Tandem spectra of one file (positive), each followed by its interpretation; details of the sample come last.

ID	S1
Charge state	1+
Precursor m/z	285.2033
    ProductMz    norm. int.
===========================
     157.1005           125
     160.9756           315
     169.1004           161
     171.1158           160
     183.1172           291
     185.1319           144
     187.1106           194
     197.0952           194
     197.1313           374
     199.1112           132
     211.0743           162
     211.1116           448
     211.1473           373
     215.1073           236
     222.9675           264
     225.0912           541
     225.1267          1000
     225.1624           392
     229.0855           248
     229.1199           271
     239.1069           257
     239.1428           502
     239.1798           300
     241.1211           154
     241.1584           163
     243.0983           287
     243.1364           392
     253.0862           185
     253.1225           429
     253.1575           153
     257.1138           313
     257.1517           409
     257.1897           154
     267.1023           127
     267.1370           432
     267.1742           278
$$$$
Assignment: Composition C14H30NaO4+; not identified further. Another ion of the same compound would help confirm this. RT 8.5 min.

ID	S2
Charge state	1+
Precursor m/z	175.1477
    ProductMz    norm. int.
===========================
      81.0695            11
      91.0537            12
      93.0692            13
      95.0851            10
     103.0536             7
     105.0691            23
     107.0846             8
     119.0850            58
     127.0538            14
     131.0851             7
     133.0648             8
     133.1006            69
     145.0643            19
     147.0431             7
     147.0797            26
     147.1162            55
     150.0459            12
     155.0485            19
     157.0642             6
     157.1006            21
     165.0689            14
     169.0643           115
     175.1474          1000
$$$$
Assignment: Tentative composition C13H19+. Possibly formed in the source. RT 8.3 min.

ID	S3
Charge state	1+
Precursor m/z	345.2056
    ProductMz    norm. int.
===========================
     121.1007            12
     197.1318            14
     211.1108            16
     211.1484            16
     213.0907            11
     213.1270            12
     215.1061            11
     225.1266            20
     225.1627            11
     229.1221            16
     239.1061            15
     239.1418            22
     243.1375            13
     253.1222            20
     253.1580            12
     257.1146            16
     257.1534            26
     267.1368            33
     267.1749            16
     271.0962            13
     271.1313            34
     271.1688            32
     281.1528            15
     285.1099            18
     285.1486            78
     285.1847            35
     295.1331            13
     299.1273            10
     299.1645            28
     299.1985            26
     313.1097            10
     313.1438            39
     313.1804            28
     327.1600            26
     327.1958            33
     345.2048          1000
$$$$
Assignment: Tentative composition C21H29O4+. RT 8.6 min.
Peak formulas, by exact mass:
  121.1007 C9H13+
  197.1318 C15H17+
  211.1108 C15H15O+
  213.0907 C14H13O2+
  213.1270 C15H17O+
  215.1061 C14H15O2+
  225.1266 C16H17O+
  225.1627 C17H21+
  229.1221 C15H17O2+
  239.1418 C17H19O+
  243.1375 C16H19O2+
  253.1580 C18H21O+ loss of C3H8O3
  257.1534 C17H21O2+ loss of C4H8O2
  267.1368 C18H19O2+ loss of C3H10O2
  271.1313 C17H19O3+ loss of C4H10O
  271.1688 C18H23O2+ loss of C3H6O2
  281.1528 C19H21O2+ loss of C2H8O2
  285.1847 C19H25O2+ loss of C2H4O2
  299.1985 C20H27O2+ loss of CH2O2
  345.2048 C21H29O4+ (precursor)

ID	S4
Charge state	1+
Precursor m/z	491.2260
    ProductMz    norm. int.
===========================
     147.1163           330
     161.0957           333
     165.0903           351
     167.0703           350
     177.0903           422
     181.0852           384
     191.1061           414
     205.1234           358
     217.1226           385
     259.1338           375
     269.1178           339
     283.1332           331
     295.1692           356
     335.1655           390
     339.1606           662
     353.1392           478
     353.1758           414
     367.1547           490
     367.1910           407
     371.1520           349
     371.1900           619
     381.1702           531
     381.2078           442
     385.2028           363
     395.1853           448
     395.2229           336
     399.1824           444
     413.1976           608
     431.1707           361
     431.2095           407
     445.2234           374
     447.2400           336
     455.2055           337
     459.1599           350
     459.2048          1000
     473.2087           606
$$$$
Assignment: Tentative composition C26H35O9+. This scan alone may not settle the call. RT 8.1 min.

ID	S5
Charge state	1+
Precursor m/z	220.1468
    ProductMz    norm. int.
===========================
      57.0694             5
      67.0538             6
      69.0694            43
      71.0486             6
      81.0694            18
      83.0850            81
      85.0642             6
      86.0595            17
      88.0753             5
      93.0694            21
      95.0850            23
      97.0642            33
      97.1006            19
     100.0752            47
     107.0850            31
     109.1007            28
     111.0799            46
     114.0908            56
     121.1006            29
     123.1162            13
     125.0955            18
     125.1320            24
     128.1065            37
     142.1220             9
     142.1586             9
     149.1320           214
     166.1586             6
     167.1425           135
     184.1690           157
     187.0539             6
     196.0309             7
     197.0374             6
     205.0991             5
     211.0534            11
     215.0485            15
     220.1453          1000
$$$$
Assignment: Tentative composition C11H23ClNO+. RT 8.3 min.
Peak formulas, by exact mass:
  69.0694 C5H9+
  81.0694 C6H9+
  83.0850 C6H11+
  86.0595 C4H8NO+
  93.0694 C7H9+
  95.0850 C7H11+
  97.0642 C6H9O+
  97.1006 C7H13+
  100.0752 C5H10NO+
  107.0850 C8H11+
  109.1007 C8H13+
  111.0799 C7H11O+
  114.0908 C6H12NO+
  123.1162 C9H15+ loss of C2H8ClNO
  125.1320 C9H17+ loss of C2H6ClNO
  128.1065 C7H14NO+ loss of C4H9Cl
  142.1220 C8H16NO+ loss of C3H7Cl
  142.1586 C9H20N+ loss of C2H3ClO
  184.1690 C11H22NO+ loss of HCl
  220.1453 C11H23ClNO+ (precursor)

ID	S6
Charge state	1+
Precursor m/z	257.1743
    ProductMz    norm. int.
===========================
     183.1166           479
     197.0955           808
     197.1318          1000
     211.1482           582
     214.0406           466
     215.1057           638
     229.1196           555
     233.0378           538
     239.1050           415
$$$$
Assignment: Tentative composition C14H25O4+. Another ion of the same compound would help confirm this. RT 8.6 min.

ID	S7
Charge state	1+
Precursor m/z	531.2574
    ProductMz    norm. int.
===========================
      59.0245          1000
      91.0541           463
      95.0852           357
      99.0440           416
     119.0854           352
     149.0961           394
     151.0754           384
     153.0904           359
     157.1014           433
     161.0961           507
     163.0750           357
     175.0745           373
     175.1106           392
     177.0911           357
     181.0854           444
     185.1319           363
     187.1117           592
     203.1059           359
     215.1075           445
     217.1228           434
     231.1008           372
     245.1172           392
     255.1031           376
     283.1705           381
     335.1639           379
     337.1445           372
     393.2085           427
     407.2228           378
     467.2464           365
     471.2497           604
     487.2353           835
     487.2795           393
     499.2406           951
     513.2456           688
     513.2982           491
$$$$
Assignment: Tentative composition C29H39O9+. RT 8.6 min.
Peak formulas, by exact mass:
  91.0541 C7H7+
  95.0852 C7H11+
  99.0440 C5H7O2+
  119.0854 C9H11+
  149.0961 C10H13O+
  151.0754 C9H11O2+
  153.0904 C9H13O2+
  157.1014 C12H13+
  161.0961 C11H13O+
  163.0750 C10H11O2+
  175.0745 C11H11O2+
  175.1106 C12H15O+
  177.0911 C11H13O2+
  181.0854 C10H13O3+
  185.1319 C14H17+
  187.1117 C13H15O+
  203.1059 C13H15O2+
  231.1008 C14H15O3+
  245.1172 C15H17O3+
  335.1639 C22H23O3+
  513.2456 C29H37O8+ loss of H2O

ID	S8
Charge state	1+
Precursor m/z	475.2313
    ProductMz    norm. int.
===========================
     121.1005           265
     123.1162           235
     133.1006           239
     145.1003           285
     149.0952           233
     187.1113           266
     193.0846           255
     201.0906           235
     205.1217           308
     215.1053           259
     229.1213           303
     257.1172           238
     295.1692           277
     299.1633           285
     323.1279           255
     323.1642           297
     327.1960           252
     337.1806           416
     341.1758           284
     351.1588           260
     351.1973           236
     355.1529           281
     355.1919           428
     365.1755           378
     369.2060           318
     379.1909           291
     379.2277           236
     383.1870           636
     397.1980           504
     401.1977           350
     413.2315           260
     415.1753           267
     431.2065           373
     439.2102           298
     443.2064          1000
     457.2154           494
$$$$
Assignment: Precursor loses 2 H2O to 439.2102. Small ions: 149.0952 C10H13O+, 145.1003 C11H13+, 133.1006 C10H13+, 123.1162 C9H15+, 121.1005 C9H13+. Formula: undetermined. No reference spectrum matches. RT 8.7 min.

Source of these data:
Source given for the study: environmental samples
Instrument: Q Exactive
Study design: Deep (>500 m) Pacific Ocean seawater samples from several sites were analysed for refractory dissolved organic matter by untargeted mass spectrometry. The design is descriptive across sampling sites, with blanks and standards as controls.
Setting: Station M, Pacific, deep water (>500 m)
Material: deep seawater dissolved organic matter
Study: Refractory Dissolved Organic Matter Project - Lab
